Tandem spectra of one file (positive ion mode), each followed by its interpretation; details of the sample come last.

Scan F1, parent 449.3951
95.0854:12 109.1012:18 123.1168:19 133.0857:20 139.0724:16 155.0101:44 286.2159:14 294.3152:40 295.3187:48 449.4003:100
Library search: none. No formula scored well. By mass alone: 123.1168 C9H15+, 109.1012 C8H13+, 95.0854 C7H11+. Retention 27.5 min.

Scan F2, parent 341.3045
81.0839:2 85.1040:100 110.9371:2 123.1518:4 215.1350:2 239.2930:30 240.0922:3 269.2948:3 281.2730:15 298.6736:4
Composition C21H41O3+; not identified further. A better scan would help confirm this. Some main peaks are unassigned, so the spectrum may be mixed. Retention 27.7 min.

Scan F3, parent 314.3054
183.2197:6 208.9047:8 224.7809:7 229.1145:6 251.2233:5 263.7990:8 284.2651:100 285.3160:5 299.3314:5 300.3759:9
Tentative composition C19H40NO2+. Some main peaks are unassigned, so the spectrum may be mixed. Retention 27.5 min.

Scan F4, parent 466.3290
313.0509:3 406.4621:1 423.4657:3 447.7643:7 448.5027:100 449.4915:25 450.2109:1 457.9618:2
Tentative composition C23H49NO6P+. A better scan would help confirm this. Some main peaks are unassigned, so the spectrum may be mixed. Retention 27.5 min.

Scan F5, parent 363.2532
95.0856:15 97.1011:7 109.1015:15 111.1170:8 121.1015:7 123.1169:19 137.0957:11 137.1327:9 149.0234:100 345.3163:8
C22H35O4+; most likely C22H34O4 as [M+H]+. No structure assigned. Confidence 0.90. Retention 27.6 min.
Peaks: 149.0234 C8H5O3+; 137.1327 C10H17+; 137.0957 C9H13O+; 123.1169 C9H15+; 121.1015 C9H13+; 111.1170 C8H15+; 109.1015 C8H13+; 97.1011 C7H13+; 95.0856 C7H11+

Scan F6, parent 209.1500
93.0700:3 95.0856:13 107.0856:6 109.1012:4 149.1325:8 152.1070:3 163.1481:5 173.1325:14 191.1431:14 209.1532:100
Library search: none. No formula scored well. Retention 27.6 min.

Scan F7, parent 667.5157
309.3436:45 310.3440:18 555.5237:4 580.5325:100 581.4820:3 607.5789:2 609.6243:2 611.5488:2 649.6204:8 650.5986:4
Reads as inorganic or metal-containing ion. A better scan would help confirm this. Confidence 0.76. Retention 27.5 min.

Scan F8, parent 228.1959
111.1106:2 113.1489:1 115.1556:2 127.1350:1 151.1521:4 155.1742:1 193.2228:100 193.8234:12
Tentative composition C13H26NO2+. Some main peaks are unassigned, so the spectrum may be mixed. Retention 27.5 min.

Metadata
Species: Homo sapiens
MS platform: LTQ Orbitrap Velos
Sample metadata: treatment: mock infection; time: 48 h; method: lipidomics LC-MS/MS positive mode, HSS T3 column, LTQ Orbitrap Velos; material: primary human airway epithelial cells
Dataset: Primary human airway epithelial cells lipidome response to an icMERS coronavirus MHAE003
